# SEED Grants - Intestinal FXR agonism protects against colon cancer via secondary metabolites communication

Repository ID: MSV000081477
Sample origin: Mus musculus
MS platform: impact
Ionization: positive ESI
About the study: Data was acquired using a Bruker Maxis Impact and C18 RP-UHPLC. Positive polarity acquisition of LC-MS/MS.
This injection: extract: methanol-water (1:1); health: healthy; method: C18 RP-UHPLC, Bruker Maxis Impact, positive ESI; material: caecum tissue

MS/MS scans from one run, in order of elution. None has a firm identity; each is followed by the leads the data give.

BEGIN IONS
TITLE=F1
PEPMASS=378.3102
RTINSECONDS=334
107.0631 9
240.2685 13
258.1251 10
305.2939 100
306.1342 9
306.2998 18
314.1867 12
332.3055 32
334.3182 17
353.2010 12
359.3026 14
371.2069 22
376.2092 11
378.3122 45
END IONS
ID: C22H40N3O2+; most likely C22H39N3O2 as [M+H]+. No structure assigned. Likely class: Carboxylic acids and derivatives. This scan alone may not settle the call.
Peaks:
240.2685 C16H34N+ (C6H6N2O2 lost)
305.2939 C20H37N2+ (C2H3NO2 lost)
332.3055 C21H38N3+ (CH2O2 lost)
334.3182 C21H40N3+ (CO2 lost)
378.3122 C22H40N3O2+ (precursor)
Possible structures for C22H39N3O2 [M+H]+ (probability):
CCCCCCCCCCCCCCCC1NC(C(=O)O)Cc2[nH]cnc21 (in silico), p=0.17
none of these, p=0.83

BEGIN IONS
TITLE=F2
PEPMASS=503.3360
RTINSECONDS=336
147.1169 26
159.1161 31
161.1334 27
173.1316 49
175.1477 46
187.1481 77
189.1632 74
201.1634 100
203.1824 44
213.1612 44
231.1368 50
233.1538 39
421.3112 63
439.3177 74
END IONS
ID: [M+H]+ of C30H46O6; probably ilexgeninA, CC1CCC2(C(=O)O)CCC3(C)C(=CCC4C5(C)CCC(O)C(C)(C(=O)O)C5CCC43C)C2C1(C)O or a near isomer. Likely class: Prenol lipids.
Peaks:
147.1169 C11H15+
159.1161 C12H15+
161.1334 C12H17+
173.1316 C13H17+
175.1477 C13H19+
187.1481 C14H19+
189.1632 C14H21+
201.1634 C15H21+
231.1368 C15H19O2+
233.1538 C15H21O2+
421.3112 C29H41O2+ (CH6O4 lost)
439.3177 C29H43O3+ (CH2O2 + H2O lost)
Possible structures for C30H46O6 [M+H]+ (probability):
ilexgeninA, CC1CCC2(C(=O)O)CCC3(C)C(=CCC4C5(C)CCC(O)C(C)(C(=O)O)C5CCC43C)C2C1(C)O, p=0.13
1-Hydroxy-2-oxopomolic acid, CC1CCC2(C(=O)O)CCC3(C)C(=CCC4C5(C)C(O)C(=O)C(O)C(C)(C)C5CCC43C)C2C1(C)O, p=0.04
none of these, p=0.83

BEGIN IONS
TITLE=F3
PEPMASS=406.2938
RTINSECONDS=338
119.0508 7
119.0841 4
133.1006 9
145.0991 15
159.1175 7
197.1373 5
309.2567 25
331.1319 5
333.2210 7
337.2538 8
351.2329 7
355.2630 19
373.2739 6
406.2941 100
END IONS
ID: Ion formula probably C24H40NO4+.

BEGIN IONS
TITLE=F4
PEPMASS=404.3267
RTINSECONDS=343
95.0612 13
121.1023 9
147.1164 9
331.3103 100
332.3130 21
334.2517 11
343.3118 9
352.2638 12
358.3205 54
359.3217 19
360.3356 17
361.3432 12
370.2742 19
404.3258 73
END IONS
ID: C24H42N3O2+; most likely C24H41N3O2 as [M+H]+. No structure assigned. Likely class: Carboxylic acids and derivatives. This scan alone may not settle the call.
Peaks:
95.0612 C5H7N2+
121.1023 C9H13+
147.1164 C11H15+
331.3103 C22H39N2+ (C2H3NO2 lost)
343.3118 C23H39N2+ (CH3NO2 lost)
358.3205 C23H40N3+ (CH2O2 lost)
360.3356 C23H42N3+ (CO2 lost)
404.3258 C24H42N3O2+ (precursor)
Possible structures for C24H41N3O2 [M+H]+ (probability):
CCCCCCCCC=CCCCCCCCC1NC(C(=O)O)Cc2[nH]cnc21 (in silico), p=0.18
none of these, p=0.82

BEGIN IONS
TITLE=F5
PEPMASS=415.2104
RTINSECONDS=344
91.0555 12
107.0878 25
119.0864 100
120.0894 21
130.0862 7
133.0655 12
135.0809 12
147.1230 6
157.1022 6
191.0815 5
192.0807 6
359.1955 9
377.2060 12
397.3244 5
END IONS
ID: C24H31O6+; most likely C24H30O6 as [M+H]+. No structure assigned.
Peaks:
119.0864 C9H11+
133.0655 C9H9O+
135.0809 C9H11O+
157.1022 C12H13+
Possible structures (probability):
Gelomulide O, CC(=O)OC1CC(OC(C)=O)C2(C)C(CCC34OC3C3=C(C)C(=O)OC3CC42)C1(C)C as [M+H-H2O]+, p=0.05
Dimethyldibenzylidene sorbitol, Cc1ccc(C2OC3COC(c4ccc(C)c(C)c4)OC3C(C(O)CO)O2)cc1C as [M+H]+, p=0.05
CCc1ccc(C2OC3COC(c4ccc(CC)cc4)OC3C(C(O)CO)O2)cc1 as [M+H]+, p=0.04
none of these, p=0.86

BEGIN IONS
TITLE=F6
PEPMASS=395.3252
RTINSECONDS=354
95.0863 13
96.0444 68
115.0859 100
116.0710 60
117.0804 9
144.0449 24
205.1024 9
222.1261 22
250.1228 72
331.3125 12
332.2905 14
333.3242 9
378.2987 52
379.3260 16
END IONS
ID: Probably FA 18:2 amide of ornithine, C23H42N2O3, as [M+H]+.
Peaks:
95.0863 C7H11+
96.0444 C5H6NO+
115.0859 C5H11N2O+
116.0710 C5H10NO2+
144.0449 C9H6NO+
331.3125 C22H39N2+ (CH2O2 + H2O lost)
333.3242 C22H41N2+ (CH2O3 lost)
378.2987 C23H40NO3+ (NH3 lost)

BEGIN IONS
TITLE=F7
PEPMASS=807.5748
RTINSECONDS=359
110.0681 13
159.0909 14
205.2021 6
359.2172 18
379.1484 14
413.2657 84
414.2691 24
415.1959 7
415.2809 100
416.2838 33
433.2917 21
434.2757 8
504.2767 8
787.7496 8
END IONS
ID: Ion formula probably C48H80NaO8+.
Peaks:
359.2172 C20H32NaO4+

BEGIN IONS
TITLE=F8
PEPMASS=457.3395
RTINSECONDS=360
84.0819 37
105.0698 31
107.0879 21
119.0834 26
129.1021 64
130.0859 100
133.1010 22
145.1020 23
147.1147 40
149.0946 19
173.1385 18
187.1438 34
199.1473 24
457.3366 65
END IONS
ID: By mass alone: 145.1020 C11H13+, 133.1010 C10H13+, 105.0698 C8H9+, 84.0819 C5H10N+. Possible markers: 84.0819 (lysine or pipecolate immonium).

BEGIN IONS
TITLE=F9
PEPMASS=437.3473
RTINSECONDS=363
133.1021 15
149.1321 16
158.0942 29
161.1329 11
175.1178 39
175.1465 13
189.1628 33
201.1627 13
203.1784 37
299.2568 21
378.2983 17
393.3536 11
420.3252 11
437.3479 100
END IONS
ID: Probably FA 18:2 amide of arginine, C24H44N4O3, as [M+H]+.
Peaks:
133.1021 C10H13+
149.1321 C11H17+
161.1329 C12H17+
175.1178 C6H15N4O2+
175.1465 C13H19+
189.1628 C14H21+
201.1627 C15H21+
203.1784 C15H23+
299.2568 C18H35O3+ (C6H10N4 lost)
378.2983 C23H40NO3+ (CH5N3 lost)
437.3479 C24H45N4O3+ (precursor)

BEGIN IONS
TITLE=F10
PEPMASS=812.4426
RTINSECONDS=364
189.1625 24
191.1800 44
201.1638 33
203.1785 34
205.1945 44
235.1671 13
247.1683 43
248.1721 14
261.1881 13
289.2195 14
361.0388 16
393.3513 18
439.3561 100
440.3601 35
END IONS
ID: C41H66NO15+; most likely C41H62O15 as [M+NH4]+. No structure assigned. Likely class: Prenol lipids.
Peaks:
189.1625 C14H21+
191.1800 C14H23+
201.1638 C15H21+
203.1785 C15H23+
205.1945 C15H25+
235.1671 C15H23O2+
247.1683 C16H23O2+
361.0388 C13H13O12+
393.3513 C29H45+
439.3561 C30H47O2+
Possible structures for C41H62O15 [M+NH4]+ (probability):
Betavulgaroside IV, CC1(C)CCC2(C(=O)O)CCC3(C)C(=CCC4C5(C)CCC(OC6OC(C(=O)O)C(O)C(OC(OCC(=O)O)C(O)C(=O)O)C6O)C(C)(C)C5CCC43C)C2C1, p=0.48
CC1C(OC2OC(C(=O)O)C(O)C(O)C2OC2OC(C(=O)O)C(O)C(O)C2O)CCC2(C)C1CCC1(C)C2CC=C2C3CC(C)(C(=O)O)CCC3(C)CCC21C, p=0.09
none of these, p=0.43

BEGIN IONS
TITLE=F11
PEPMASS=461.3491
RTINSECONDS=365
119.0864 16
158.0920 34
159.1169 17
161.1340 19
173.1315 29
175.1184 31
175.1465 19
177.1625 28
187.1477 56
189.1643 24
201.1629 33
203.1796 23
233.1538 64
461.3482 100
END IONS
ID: A weak lead: FA 20:4 amide of arginine, C26H44N4O3, [M+H]+. This scan alone may not settle the call.
Peaks:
119.0864 C9H11+
158.0920 C6H12N3O2+
159.1169 C12H15+
173.1315 C13H17+
175.1184 C6H15N4O2+
175.1465 C13H19+
177.1625 C13H21+
187.1477 C14H19+
189.1643 C14H21+
201.1629 C15H21+
203.1796 C15H23+
233.1538 C15H21O2+
461.3482 C26H45N4O3+ (precursor)

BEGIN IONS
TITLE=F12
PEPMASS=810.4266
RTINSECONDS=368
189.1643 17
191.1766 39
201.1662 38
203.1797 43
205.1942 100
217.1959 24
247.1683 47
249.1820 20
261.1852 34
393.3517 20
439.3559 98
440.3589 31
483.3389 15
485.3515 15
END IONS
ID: Ion formula probably C41H64NO15+.
Peaks:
189.1643 C14H21+
203.1797 C15H23+
205.1942 C15H25+
217.1959 C16H25+
247.1683 C16H23O2+
261.1852 C17H25O2+
393.3517 C29H45+
439.3559 C30H47O2+
Possible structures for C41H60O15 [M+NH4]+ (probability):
Betavulgaroside II, CC1(C)CCC2(C(=O)O)CCC3(C)C(=CCC4C5(C)CCC(OC6OC(C(=O)O)C7OC(O)(C(=O)O)C(OCC(=O)O)OC7C6O)C(C)(C)C5CCC43C)C2C1, p=0.19
CC1(C)CCC2(C(=O)OC3OC(C(=O)O)C(O)C(O)C3O)CCC3(C)C(=CCC4C5(C)CCC(OC6OC(C(=O)O)C(=O)OC6O)C(C)(C)C5CCC43C)C2C1 (in silico), p=0.03
none of these, p=0.78

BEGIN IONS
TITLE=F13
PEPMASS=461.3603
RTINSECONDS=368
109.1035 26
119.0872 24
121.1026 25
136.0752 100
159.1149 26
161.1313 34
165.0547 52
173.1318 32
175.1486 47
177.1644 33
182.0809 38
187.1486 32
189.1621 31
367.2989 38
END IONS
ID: Ion formula probably C29H49O4+.
Peaks:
161.1313 C12H17+
165.0547 C9H9O3+
173.1318 C13H17+
175.1486 C13H19+
177.1644 C13H21+
187.1486 C14H19+
189.1621 C14H21+
367.2989 C26H39O+ (C3H10O3 lost)

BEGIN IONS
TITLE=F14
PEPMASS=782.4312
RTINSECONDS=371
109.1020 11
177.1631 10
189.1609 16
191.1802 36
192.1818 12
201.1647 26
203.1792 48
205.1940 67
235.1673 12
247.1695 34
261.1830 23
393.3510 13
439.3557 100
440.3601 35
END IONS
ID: C40H64NO14+; most likely C40H60O14 as [M+NH4]+. No structure assigned. Likely class: Prenol lipids.
Peaks:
109.1020 C8H13+
177.1631 C13H21+
191.1802 C14H23+
201.1647 C15H21+
203.1792 C15H23+
205.1940 C15H25+
235.1673 C15H23O2+
247.1695 C16H23O2+
261.1830 C17H25O2+
393.3510 C29H45+
439.3557 C30H47O2+
Possible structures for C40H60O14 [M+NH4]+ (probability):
Spinacoside D, CC1(C)CCC2(C(=O)O)CCC3(C)C(=CCC4C5(C)CCC(OC6OC(C(=O)O)C(O)C(OC(OCC(=O)O)C(=O)O)C6O)C(C)(C)C5CCC43C)C2C1, p=0.14
CC1(C)CCC2(C(=O)OC3OC(C(=O)O)C(O)C(O)C3O)CCC3(C)C(=CCC4C5(C)CCC(OC(OCC(=O)O)C(=O)O)C(C)(C)C5CCC43C)C2C1 (in silico), p=0.07
none of these, p=0.79

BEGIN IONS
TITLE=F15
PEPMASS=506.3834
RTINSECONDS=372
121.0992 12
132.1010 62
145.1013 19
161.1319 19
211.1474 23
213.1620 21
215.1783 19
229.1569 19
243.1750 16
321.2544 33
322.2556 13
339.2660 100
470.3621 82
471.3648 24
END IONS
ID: The ion is C30H52NO5+. Likely class: Steroids and steroid derivatives.
Peaks:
132.1010 C6H14NO2+
145.1013 C11H13+
161.1319 C12H17+
211.1474 C16H19+
213.1620 C16H21+
215.1783 C16H23+
229.1569 C16H21O+
243.1750 C17H23O+
470.3621 C30H48NO3+ (2 H2O lost)

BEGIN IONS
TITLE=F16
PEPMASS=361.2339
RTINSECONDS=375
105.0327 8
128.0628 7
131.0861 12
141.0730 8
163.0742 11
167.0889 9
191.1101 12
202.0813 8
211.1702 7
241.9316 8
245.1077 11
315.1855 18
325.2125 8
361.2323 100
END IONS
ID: Ion formula probably C20H34NaO4+.

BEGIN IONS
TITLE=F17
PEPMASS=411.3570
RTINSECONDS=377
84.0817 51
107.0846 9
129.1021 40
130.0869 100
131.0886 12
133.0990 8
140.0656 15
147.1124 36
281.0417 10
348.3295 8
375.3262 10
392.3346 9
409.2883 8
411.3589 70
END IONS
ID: A weak lead: FA 18:1 amide of lysine, C24H46N2O3, [M+H]+.
Peaks:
84.0817 C5H10N+
107.0846 C8H11+
129.1021 C6H13N2O+
130.0869 C6H12NO2+
147.1124 C6H15N2O2+
411.3589 C24H47N2O3+ (precursor)

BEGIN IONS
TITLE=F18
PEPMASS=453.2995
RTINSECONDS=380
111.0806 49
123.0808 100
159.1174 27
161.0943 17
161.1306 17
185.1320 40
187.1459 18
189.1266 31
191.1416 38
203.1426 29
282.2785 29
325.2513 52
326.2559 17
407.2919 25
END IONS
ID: C29H41O4+; most likely C29H40O4 as [M+H]+. No structure assigned.
Peaks:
111.0806 C7H11O+
123.0808 C8H11O+
159.1174 C12H15+
185.1320 C14H17+
189.1266 C13H17O+
191.1416 C13H19O+
203.1426 C14H19O+
325.2513 C23H33O+ (C6H8O3 lost)
407.2919 C28H39O2+ (CH2O2 lost)

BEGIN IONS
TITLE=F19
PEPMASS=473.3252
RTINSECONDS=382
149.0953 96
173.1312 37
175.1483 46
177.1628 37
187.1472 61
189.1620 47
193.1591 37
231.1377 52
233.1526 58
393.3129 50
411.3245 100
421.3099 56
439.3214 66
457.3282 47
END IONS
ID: Ion formula probably C29H45O5+.
Peaks:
149.0953 C10H13O+
173.1312 C13H17+
175.1483 C13H19+
177.1628 C13H21+
187.1472 C14H19+
189.1620 C14H21+
193.1591 C13H21O+
231.1377 C15H19O2+
233.1526 C15H21O2+
393.3129 C28H41O+ (CH4O4 lost)
411.3245 C28H43O2+ (CH2O3 lost)

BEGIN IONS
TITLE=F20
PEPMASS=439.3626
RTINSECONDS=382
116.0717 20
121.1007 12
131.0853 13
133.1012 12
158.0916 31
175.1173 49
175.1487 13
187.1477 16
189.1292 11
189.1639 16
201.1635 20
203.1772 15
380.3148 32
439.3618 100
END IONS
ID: A weak lead: FA 18:1 amide of arginine, C24H46N4O3, [M+H]+.
Peaks:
116.0717 C5H10NO2+
121.1007 C9H13+
131.0853 C10H11+
133.1012 C10H13+
158.0916 C6H12N3O2+
175.1173 C6H15N4O2+
175.1487 C13H19+
187.1477 C14H19+
189.1639 C14H21+
201.1635 C15H21+
380.3148 C23H42NO3+ (CH5N3 lost)
439.3618 C24H47N4O3+ (precursor)

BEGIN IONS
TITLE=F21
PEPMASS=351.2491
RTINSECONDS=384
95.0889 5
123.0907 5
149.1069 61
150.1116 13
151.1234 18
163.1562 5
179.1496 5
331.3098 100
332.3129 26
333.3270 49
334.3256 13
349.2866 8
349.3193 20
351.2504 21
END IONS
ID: The ion is C19H36NaO4+. This ion alone may not settle the call. Some main peaks are unassigned, so the spectrum may be mixed.

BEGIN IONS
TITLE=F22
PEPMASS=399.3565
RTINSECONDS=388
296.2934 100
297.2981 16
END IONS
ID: [M+H]+ of C23H46N2O3; probably pendecamaine, CCCCCCCCCCCCCCCC(=O)NCCC[N+](C)(C)CC(=O)[O-] or a near isomer. Likely class: Carboxylic acids and derivatives.
Peaks:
296.2934 C19H38NO+ (C4H9NO2 lost)
Possible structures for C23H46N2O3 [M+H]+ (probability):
pendecamaine, CCCCCCCCCCCCCCCC(=O)NCCC[N+](C)(C)CC(=O)[O-], p=0.80
none of these, p=0.20

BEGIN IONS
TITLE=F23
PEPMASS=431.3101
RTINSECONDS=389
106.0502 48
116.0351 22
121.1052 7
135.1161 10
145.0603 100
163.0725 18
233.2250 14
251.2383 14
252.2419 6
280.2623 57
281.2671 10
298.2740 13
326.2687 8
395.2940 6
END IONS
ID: [M+H]+ of C22H42N2O6; a weak lead is N-3-hydroxy-13-methyl-hexadecanoyl glycyl-serine, CC(C)CCCCCCCCCCCC(O)CC(=O)NCC(=O)NC(CO)C(=O)O or something close to it. Likely class: Carboxylic acids and derivatives.
Peaks:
106.0502 C3H8NO3+
116.0351 C4H6NO3+
135.1161 C10H15+
145.0603 C5H9N2O3+
233.2250 C17H29+ (C5H14N2O6 lost)
251.2383 C17H31O+ (C5H12N2O5 lost)
280.2623 C18H34NO+ (C4H9NO5 lost)
298.2740 C18H36NO2+ (C4H7NO4 lost)
326.2687 C19H36NO3+ (C3H7NO3 lost)
Possible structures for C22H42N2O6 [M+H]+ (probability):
N-3-hydroxy-13-methyl-hexadecanoyl glycyl-serine, CC(C)CCCCCCCCCCCC(O)CC(=O)NCC(=O)NC(CO)C(=O)O, p=0.64
CCCCCCCCCCCCCCC(O)CC(=O)NCC(=O)NC(CO)C(=O)O (in silico), p=0.04
none of these, p=0.32

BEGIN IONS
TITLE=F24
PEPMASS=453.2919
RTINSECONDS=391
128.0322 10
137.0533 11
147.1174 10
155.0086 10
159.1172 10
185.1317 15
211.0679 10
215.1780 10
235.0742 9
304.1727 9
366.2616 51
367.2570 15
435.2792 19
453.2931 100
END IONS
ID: [M+Na]+ of C22H42N2O6; a weak lead is N-3-hydroxy-13-methyl-hexadecanoyl glycyl-serine, CC(C)CCCCCCCCCCCC(O)CC(=O)NCC(=O)NC(CO)C(=O)O or something close to it. Likely class: Carboxylic acids and derivatives. This ion alone may not settle the call.
Peaks:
128.0322 C3H7NNaO3+
147.1174 C11H15+
155.0086 C5H3N2O4+
159.1172 C12H15+
185.1317 C14H17+
211.0679 C7H12N2NaO4+
435.2792 C22H40N2NaO5+ (H2O lost)
453.2931 C22H42N2NaO6+ (precursor)

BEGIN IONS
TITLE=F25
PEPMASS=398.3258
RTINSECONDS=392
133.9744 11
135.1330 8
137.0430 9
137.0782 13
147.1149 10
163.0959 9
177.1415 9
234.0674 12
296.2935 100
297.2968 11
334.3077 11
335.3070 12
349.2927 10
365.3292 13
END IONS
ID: Ion formula probably C23H44NO4+.
Peaks:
163.0959 C7H15O4+
296.2935 C19H38NO+ (C4H6O3 lost)
334.3077 C22H40NO+ (CH2O2 + H2O lost)

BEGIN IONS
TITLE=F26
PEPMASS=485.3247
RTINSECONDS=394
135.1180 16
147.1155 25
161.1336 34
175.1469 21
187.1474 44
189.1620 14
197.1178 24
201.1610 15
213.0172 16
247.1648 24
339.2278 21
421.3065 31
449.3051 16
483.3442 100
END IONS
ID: The ion is C30H45O5+. This scan alone may not settle the call.
Peaks:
147.1155 C11H15+
161.1336 C12H17+
175.1469 C13H19+
187.1474 C14H19+
189.1620 C14H21+
197.1178 C11H17O3+
421.3065 C29H41O2+ (CH2O2 + H2O lost)
449.3051 C30H41O3+ (2 H2O lost)

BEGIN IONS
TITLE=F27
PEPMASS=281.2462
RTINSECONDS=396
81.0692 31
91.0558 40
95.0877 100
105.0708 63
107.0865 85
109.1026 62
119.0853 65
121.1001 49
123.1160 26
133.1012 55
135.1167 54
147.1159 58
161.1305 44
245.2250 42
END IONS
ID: The ion is C18H33O2+. Likely class: Fatty Acyls.
Peaks:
81.0692 C6H9+
105.0708 C8H9+ (C10H24O2 lost)
107.0865 C8H11+ (C10H22O2 lost)
119.0853 C9H11+ (C9H22O2 lost)
121.1001 C9H13+ (C9H20O2 lost)
123.1160 C9H15+ (C9H18O2 lost)
133.1012 C10H13+ (C8H20O2 lost)
135.1167 C10H15+ (C8H18O2 lost)
147.1159 C11H15+ (C7H18O2 lost)
245.2250 C18H29+ (2 H2O lost)

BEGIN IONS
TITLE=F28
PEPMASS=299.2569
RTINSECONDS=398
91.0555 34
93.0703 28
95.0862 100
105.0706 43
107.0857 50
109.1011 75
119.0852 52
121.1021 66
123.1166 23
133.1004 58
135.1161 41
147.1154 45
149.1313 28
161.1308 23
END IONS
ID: A weak lead: FA 18:1;O, C18H34O3, [M+H]+.
Peaks:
91.0555 C7H7+
93.0703 C7H9+
95.0862 C7H11+
105.0706 C8H9+ (C10H26O3 lost)
107.0857 C8H11+ (C10H24O3 lost)
109.1011 C8H13+ (C10H22O3 lost)
119.0852 C9H11+ (C9H24O3 lost)
121.1021 C9H13+ (C9H22O3 lost)
123.1166 C9H15+ (C9H20O3 lost)
133.1004 C10H13+ (C8H22O3 lost)
135.1161 C10H15+ (C8H20O3 lost)
147.1154 C11H15+ (C7H20O3 lost)
149.1313 C11H17+ (C7H18O3 lost)
161.1308 C12H17+ (C6H18O3 lost)

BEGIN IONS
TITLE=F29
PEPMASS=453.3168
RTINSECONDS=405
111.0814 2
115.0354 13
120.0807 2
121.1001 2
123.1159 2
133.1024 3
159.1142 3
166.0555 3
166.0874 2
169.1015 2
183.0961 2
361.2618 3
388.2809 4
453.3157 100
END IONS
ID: By mass alone: 169.1015 C13H13+, 120.0807 C8H10N+, 111.0814 C7H11O+.
